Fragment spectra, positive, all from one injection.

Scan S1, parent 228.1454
228.1470;874 [C9H18N5O2+ precursor] 211.1449;310 211.1199;145 [C9H15N4O2+] 211.0734;33 197.1287;43 186.1239;25 183.1493;190 169.1333;101 169.0973;1000 [C8H13N2O2+] 168.1131;62 [C8H14N3O+] 141.1022;216 [C7H13N2O+] 140.1178;22 131.1180;33 131.0814;29 129.1021;34 127.0866;105 [C6H11N2O+] 116.0706;23 115.0866;36 112.0870;42 [C5H10N3+] 112.0758;34 112.0506;32 110.0713;25 99.0907;21 98.0601;51 [C5H8NO+] 86.0955;53 [C5H12N+] 86.0591;29 84.0798;60 [C5H10N+] 84.0435;23.
Which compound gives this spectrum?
Ion C9H18N5O2+, likely [M+H]+ of C9H17N5O2; structure open. Likely class: Carboxylic acids and derivatives. (p = 0.90). Retention 0.4 min.
Possible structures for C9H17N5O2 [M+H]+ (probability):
- CC1NC(=O)C(CCCNC(=N)N)NC1=O (in silico), p=13%
- other, p=87%

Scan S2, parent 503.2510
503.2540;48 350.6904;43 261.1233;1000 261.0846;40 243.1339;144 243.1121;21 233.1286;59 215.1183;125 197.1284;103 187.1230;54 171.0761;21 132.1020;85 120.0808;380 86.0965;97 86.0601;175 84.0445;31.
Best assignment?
Small ions: 132.1020 C6H14NO2+, 120.0808 C8H10N+, 86.0965 C5H12N+, 86.0601 C4H8NO+. Possible markers: 120.0808 (phenylalanine immonium). Tentative formulas, best first: C23H40N2O8P+ (score 0.17, explains 94%). Retention 1.8 min.

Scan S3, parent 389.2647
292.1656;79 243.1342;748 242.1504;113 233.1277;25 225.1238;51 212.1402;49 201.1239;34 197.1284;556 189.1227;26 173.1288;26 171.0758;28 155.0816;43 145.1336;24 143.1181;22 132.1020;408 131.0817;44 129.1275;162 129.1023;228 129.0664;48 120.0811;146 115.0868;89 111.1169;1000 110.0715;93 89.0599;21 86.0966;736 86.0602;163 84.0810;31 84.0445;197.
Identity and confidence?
Tentative formulas, best first: C19H37N2O6+ (score 0.52, explains 94%). If right, neutral C19H36N2O6, [M+H]+. Assuming C19H37N2O6+: assigned ions: 243.1342 C11H19N2O4+, 197.1284 C10H17N2O2+, 155.0816 C7H11N2O2+, 132.1020 C6H14NO2+, 131.0817 C5H11N2O2+, 129.1275 C8H17O+, 129.1023 C6H13N2O+, 129.0664 C5H9N2O2+, 120.0811 C8H10N+, 115.0868 C5H11N2O+, 111.1169 C8H15+, 86.0966 C5H12N+, 86.0602 C4H8NO+, 84.0445 C4H6NO+. Retention 1.8 min.

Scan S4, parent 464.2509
464.2557;146 [C22H34N5O6+ precursor] 351.1652;82 [C16H23N4O5+] 299.1702;77 [C13H23N4O4+] 280.1286;209 [C13H18N3O4+] 258.1445;90 [C11H20N3O4+] 245.0947;63 242.1493;111 [C11H20N3O3+] 240.1346;285 [C11H18N3O3+] 223.1082;193 [C11H15N2O3+] 212.1397;86 [C10H18N3O2+] 186.0874;65 [C7H12N3O3+] 185.1286;300 [C9H17N2O2+] 181.0972;39 177.1022;83 [C10H13N2O+] 171.1127;162 [C8H15N2O2+] 169.1342;55 [C9H17N2O+] 166.0865;739 [C9H12NO2+] 157.1337;321 [C8H17N2O+] 155.0818;171 [C7H11N2O2+] 143.1179;393 [C7H15N2O+] 129.0658;60 [C5H9N2O2+] 127.0870;114 [C6H11N2O+] 121.0842;104 120.0808;710 [C8H10N+] 115.0865;177 [C5H11N2O+] 115.0507;36 86.0966;1000 [C5H12N+] 86.0601;107 [C4H8NO+].
What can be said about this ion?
Best ion formula, uncertain: C22H34N5O6+. Likely class: Polypeptides. (p = 0.82). Retention 2.1 min.

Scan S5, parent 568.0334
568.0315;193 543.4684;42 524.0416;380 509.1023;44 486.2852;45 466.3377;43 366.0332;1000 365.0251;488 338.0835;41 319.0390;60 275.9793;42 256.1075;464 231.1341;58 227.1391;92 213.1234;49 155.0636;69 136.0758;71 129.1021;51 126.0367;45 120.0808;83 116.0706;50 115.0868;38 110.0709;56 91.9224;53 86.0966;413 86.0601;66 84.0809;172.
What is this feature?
Small ions: 136.0758 C8H10NO+, 120.0808 C8H10N+, 110.0709 C5H8N3+, 86.0966 C5H12N+, 86.0601 C4H8NO+, 84.0809 C5H10N+. Possible markers: 86.0966 (leucine or isoleucine immonium), 84.0809 (lysine or pipecolate immonium). Retention 2.5 min.

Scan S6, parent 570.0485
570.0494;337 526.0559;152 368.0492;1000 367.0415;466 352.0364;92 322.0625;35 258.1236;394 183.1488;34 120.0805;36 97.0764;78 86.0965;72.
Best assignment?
Small ions: 97.0764 C5H9N2+, 86.0965 C5H12N+. Retention 2.7 min.

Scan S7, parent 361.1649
361.1638;172 [C20H25O6+ precursor] 319.1163;56 [C17H19O6+] 301.1070;52 [C17H17O5+] 291.1226;134 [C16H19O5+] 273.1122;307 [C16H17O4+] 231.1016;43 [C14H15O3+] 231.0659;130 [C13H11O4+] 219.1020;152 [C13H15O3+] 209.0990;30 182.0938;42 181.0859;208 [C10H13O3+] 175.1124;37 163.0754;371 [C10H11O2+] 161.0599;1000 [C10H9O2+] 153.0907;89 [C9H13O2+] 135.0805;203 [C9H11O+] 133.0654;39 131.0857;30 105.0701;63 [C8H9+] 95.0605;129 93.0701;43 [C7H9+] 87.8657;29 83.0129;214 [C4H3O2+].
Best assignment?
Best ion formula, uncertain: C20H25O6+. (p = 0.83). Retention 3.3 min.

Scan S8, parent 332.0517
332.0520;116 [C15H14N3O2S2+ precursor] 315.0253;1000 [C15H11N2O2S2+] 287.0305;101 [C14H11N2OS2+] 273.0149;278 [C13H9N2OS2+].
What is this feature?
Ion C15H14N3O2S2+, likely [M+H]+ of C15H13N3O2S2; structure open. (p = 0.82). Retention 3.7 min.
Possible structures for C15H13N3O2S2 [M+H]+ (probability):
- N#Cc1c(-c2cccs2)cc(C2CC2)nc1S(=O)CC(N)=O (in silico), p=4%
- N#Cc1c(-c2cccs2)cc(C2(O)CC2)nc1SCC(N)=O (in silico), p=3%
- N#Cc1c(-c2cccs2)cc(C2CC2O)nc1SCC(N)=O (in silico), p=3%
- other, p=90%

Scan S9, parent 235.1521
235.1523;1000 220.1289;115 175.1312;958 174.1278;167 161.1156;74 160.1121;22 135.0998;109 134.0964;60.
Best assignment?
Composition C14H20NO2+; not identified further. What was isolated is the M+1 isotope of that ion. Retention 4.1 min.

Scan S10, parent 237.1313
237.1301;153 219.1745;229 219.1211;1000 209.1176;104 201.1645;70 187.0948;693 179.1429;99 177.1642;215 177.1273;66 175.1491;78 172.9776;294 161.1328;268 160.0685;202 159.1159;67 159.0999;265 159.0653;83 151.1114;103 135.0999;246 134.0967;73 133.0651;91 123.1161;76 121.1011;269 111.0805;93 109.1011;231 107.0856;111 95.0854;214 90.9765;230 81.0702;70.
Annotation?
Composition C13H18NO3+; not identified further. What was isolated is the M+1 isotope of that ion. Retention 4.1 min.

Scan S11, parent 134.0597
134.0601;1000 [C8H8NO+ precursor] 106.0651;140 [C7H8N+] 99.0062;10 88.0750;12 79.0544;117 [C6H7+].
What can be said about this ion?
Ion C8H8NO+, likely [M+H]+ of C8H7NO; structure open. (p = 0.86). Retention 4.3 min.
Possible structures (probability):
- 2-Oxindole, O=C1Cc2ccccc2N1 as [M+H]+, p=47%
- 2,3-dihydroindol-7-one, O=C1C=CC=C2CCN=C12 as [M+H]+, p=11%
- 2-Amino-3-methylbenzoic acid, Cc1cccc(C(=O)O)c1N as [M+H-H2O]+, p=8%
- other, p=34%

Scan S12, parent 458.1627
430.1682;90 [C23H28NO5S+] 426.1365;268 [C23H24NO5S+] 408.1284;76 [C23H22NO4S+] 398.1422;1000 [C22H24NO4S+] 388.1208;44 [C20H22NO5S+] 384.0896;88 [C20H18NO5S+] 383.1185;41 380.1314;167 [C22H22NO3S+] 370.1474;172 [C21H24NO3S+] 356.0954;64 [C19H18NO4S+] 355.0868;41 352.1367;96 [C21H22NO2S+] 343.0861;27 342.1508;22 342.1157;324 [C19H20NO3S+] 314.1201;37 286.1258;56 [C17H20NOS+] 220.0793;38 208.0791;72 [C11H14NOS+] 191.0701;192 [C11H11O3+] 119.0857;61 [C9H11+] 83.0129;42 [C4H3O2+].
Which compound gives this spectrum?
Ion C24H28NO6S+, likely [M+H]+ of C24H27NO6S; structure open. (p = 0.76). Retention 4.6 min.

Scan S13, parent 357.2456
357.2456;533 [C20H37O3S+ precursor] 339.2354;1000 [C20H35O2S+] 321.2250;185 [C20H33OS+] 305.2470;88 [C20H33O2+] 303.2127;92 [C20H31S+] 213.0943;256 [C11H17O2S+] 211.1515;595 [C13H23S+] 199.0790;135 [C10H15O2S+] 195.0838;201 [C11H15OS+] 181.0683;127 [C10H13OS+] 169.0680;135 [C9H13OS+] 153.0909;106 [C9H13O2+] 151.0577;241 [C9H11S+] 137.0421;105 [C8H9S+] 133.1012;145 [C10H13+] 121.1011;162 [C9H13+] 119.0855;177 [C9H11+] 111.0263;111 [C6H7S+] 109.1013;89 [C8H13+] 107.0855;112 [C8H11+] 105.0699;138 [C8H9+] 95.0856;186 [C7H11+] 93.0699;148 [C7H9+] 91.0540;94 [C7H7+] 85.1013;92 [C6H13+] 83.0856;107 [C6H11+] 81.0700;265 [C6H9+] 79.0544;107 [C6H7+].
Which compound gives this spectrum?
Best ion formula, uncertain: C20H37O3S+. (p = 0.78). Retention 5.3 min.

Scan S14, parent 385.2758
385.2815;348 [C22H41O3S+ precursor] 367.2670;1000 [C22H39O2S+] 349.2563;172 [C22H37OS+] 333.2782;92 [C22H37O2+] 323.2560;83 317.2062;204 241.1263;100 [C13H21O2S+] 227.1103;166 [C12H19O2S+] 211.1517;838 [C13H23S+] 135.1169;83 [C10H15+] 133.1011;74 [C10H13+] 125.0421;202 [C7H9S+] 121.1013;131 [C9H13+] 119.0855;77 [C9H11+] 113.0421;72 [C6H9S+] 111.0264;109 [C6H7S+] 109.1013;116 [C8H13+] 107.0856;92 [C8H11+] 105.0704;87 [C8H9+] 99.0264;70 [C5H7S+] 97.0107;136 [C5H5S+] 95.0857;261 [C7H11+] 93.0700;146 [C7H9+] 87.0265;104 [C4H7S+] 85.1014;97 [C6H13+] 83.0857;123 [C6H11+] 81.0701;222 [C6H9+] 79.0544;73 [C6H7+].
Which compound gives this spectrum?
Best ion formula, uncertain: C22H41O3S+. (p = 0.69). Retention 5.7 min.

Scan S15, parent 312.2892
312.2893;1000 [C19H38NO2+ precursor] 295.2627;408 [C19H35O2+] 294.2783;223 [C19H36NO+] 252.2686;24 251.2367;30 233.2268;32 [C17H29+] 200.1012;23 182.0900;261 181.0859;166 164.0788;86 163.0754;25 154.0946;80 153.0908;75 [C9H13O2+] 151.1478;26 136.0837;38 135.1171;74 [C10H15+] 135.0812;27 134.0965;803 [C9H12N+] 121.1011;109 [C9H13+] 111.1170;23 109.1012;91 [C8H13+] 108.0887;77 107.0856;121 [C8H11+] 97.1012;123 [C7H13+] 95.0856;160 [C7H11+] 93.0702;25 83.0857;130 [C6H11+] 81.0702;149 [C6H9+].
Identity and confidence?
Tentatively the lipid NAE 17:1 (C19H37NO2, [M+H]+). (p = 0.63). Retention 5.7 min.

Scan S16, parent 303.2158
145.0859;341 [C7H13O3+] 114.0628;51 113.0596;105 [C6H9O2+] 89.0234;1000 [C3H5O3+].
What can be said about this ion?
Best ion formula, uncertain: C16H31O5+. (p = 0.52). Retention 5.9 min.

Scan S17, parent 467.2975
467.2986;1000 [C24H44NaO7+ precursor] 403.3562;40 367.2266;36 353.2304;163 [C18H34NaO5+] 335.2199;62 [C18H32NaO4+] 331.2213;109 307.1866;8 297.1671;211 [C14H26NaO5+] 283.1135;26 282.1093;10 279.1572;11 [C14H24NaO4+] 269.1363;71 [C12H22NaO5+] 256.2357;30 255.2320;25 [C16H31O2+] 251.1252;78 [C12H20NaO4+] 239.1616;11 [C12H24NaO3+] 185.9984;15 163.1121;9 [C11H15O+] 155.0681;38 [C6H12NaO3+] 149.1321;10 [C11H17+] 137.0577;8 133.1010;9 [C10H13+] 126.0915;14 109.1013;11 [C8H13+] 107.0854;10 [C8H11+] 95.0857;14 [C7H11+] 93.0701;10 [C7H9+] 81.0700;10 [C6H9+].
What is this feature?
Best ion formula, uncertain: C24H44NaO7+. (p = 0.55). Retention 6.1 min.
Possible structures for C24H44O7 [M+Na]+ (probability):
- Stearyl citrate, CCCCCCCCCCCCCCCCCCOC(=O)CC(O)(CC(=O)O)C(=O)O, p=7%
- Citric acid, 2-stearyl ester, CCCCCCCCCCCCCCCCCCOC(=O)C(O)(CC(=O)O)CC(=O)O, p=5%
- other, p=88%

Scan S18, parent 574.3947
229.1435;44 [C12H21O4+] 211.1329;23 179.1431;41 [C12H19O+] 161.1326;31 137.1324;39 115.0754;1000 [C6H11O2+] 97.0648;264 [C6H9O+] 95.0854;20 88.0758;104 [C4H10NO+].
What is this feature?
Best ion formula, uncertain: C30H56NO9+. (p = 0.51). Retention 6.3 min.

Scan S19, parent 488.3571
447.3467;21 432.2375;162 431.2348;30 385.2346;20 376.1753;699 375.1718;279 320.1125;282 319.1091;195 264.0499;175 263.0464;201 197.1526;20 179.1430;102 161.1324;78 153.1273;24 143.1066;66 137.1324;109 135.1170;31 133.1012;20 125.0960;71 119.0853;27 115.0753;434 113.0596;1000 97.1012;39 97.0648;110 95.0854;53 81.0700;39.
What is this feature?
Small ions: 161.1324 C12H17+, 143.1066 C8H15O2+, 137.1324 C10H17+, 115.0753 C6H11O2+, 97.0648 C6H9O+, 95.0854 C7H11+. Retention 6.3 min.

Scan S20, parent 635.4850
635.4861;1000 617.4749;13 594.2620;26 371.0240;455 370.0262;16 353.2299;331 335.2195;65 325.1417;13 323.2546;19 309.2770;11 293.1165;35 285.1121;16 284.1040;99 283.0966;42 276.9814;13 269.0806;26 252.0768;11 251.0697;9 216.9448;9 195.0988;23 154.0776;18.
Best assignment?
Composition C36H68NaO7+; not identified further. Retention 6.7 min.

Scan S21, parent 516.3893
447.3473;36 197.1534;83 [C12H21O2+] 179.1431;330 [C12H19O+] 171.1378;134 [C10H19O2+] 161.1325;293 [C12H17+] 155.1428;26 153.1274;179 [C10H17O+] 137.1324;357 [C10H17+] 135.1168;139 [C10H15+] 133.1011;55 [C10H13+] 123.0801;26 121.1010;39 119.0856;62 [C9H11+] 115.0753;1000 [C6H11O2+] 113.0596;144 [C6H9O2+] 109.1013;37 107.0854;39 105.0698;38 97.1012;37 97.0648;238 [C6H9O+] 95.0855;141 [C7H11+] 93.0698;28 83.0856;25 81.0700;110 [C6H9+].
Identity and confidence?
Best ion formula, uncertain: C28H54NO7+. (p = 0.70). Retention 6.8 min.

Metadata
Sample origin: Homo sapiens
Acquired on: Q Exactive
Extract: methanol-water (1:1)
Method: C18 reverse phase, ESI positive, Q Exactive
Material: tooth powder
Clinical group: no disease reported
Data set: phase2 1000 teeth
MassIVE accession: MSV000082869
